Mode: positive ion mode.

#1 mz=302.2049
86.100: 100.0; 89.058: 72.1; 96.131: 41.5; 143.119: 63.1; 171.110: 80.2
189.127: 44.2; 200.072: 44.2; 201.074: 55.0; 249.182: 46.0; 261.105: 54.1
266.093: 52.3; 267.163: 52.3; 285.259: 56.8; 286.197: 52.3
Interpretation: Small ions: 89.058 C4H9O2+. RT 2.6 min.

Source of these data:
Organism or sample type: Homo sapiens
Instrument: maXis
Preparation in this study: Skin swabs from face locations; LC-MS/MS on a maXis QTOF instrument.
This injection: time: day 14, 88 hours after use; treatment: Colgate facial cleanser; material: facial skin swab
Study: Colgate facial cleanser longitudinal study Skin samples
Tags: Facial cleanser, skin, temporal
